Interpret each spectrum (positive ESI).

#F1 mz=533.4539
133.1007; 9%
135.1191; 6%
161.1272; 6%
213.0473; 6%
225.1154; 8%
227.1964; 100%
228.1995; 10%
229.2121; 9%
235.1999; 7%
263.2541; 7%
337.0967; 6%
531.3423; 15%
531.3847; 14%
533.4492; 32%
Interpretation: Ion formula probably C32H62NaO4+. Another ion of the same compound would help confirm this. Much of the strong signal is not assigned to this ion. Eluted at 707 s.

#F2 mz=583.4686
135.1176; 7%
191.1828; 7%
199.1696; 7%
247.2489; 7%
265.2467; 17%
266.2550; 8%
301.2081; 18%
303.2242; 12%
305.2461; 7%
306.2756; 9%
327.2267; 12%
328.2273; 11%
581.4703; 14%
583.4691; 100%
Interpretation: Ion formula probably C38H63O4+. This scan alone may not settle the call. Eluted at 721 s.

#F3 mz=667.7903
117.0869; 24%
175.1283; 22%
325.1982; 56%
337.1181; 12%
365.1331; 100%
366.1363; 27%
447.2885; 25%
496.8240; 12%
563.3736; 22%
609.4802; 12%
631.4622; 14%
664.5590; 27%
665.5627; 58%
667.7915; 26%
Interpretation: Not annotated. Eluted at 740 s.

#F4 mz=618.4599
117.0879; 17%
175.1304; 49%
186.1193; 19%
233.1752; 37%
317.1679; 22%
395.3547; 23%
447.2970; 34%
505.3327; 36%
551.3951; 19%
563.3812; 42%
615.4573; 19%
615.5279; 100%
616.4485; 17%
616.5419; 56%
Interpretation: Unassigned. Eluted at 666 s.

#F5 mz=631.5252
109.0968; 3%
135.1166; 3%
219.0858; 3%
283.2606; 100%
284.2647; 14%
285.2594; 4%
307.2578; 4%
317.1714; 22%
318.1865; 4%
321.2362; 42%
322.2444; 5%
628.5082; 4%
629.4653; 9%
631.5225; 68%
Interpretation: Ion formula probably C38H72NaO5+. Another ion of the same compound would help confirm this. Eluted at 685 s.

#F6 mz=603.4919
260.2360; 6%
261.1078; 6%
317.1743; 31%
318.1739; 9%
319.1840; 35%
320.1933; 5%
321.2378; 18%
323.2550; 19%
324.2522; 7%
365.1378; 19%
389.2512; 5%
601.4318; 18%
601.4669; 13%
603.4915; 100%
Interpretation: Not annotated. Eluted at 656 s.

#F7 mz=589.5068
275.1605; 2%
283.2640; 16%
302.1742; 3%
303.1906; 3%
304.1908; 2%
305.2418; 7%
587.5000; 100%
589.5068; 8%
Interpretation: Ion formula probably C36H68NaO4+. What was isolated is the M+2 isotope of that ion. Eluted at 697 s.

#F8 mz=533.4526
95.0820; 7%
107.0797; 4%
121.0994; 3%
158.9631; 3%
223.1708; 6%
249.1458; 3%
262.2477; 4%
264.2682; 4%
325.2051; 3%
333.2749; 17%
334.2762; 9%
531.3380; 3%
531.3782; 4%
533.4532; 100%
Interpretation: Composition C32H62NaO4+; not identified further. Another ion of the same compound would help confirm this. Eluted at 674 s.

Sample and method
Species: Homo sapiens
Mass spectrometer: maXis
Study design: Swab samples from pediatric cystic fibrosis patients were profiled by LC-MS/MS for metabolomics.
This injection: method: maXis LC-MS/MS; clinical group: pediatric cystic fibrosis
Data set: Pediatric CF samples
Tags: Cystic fibrosis, pediatric
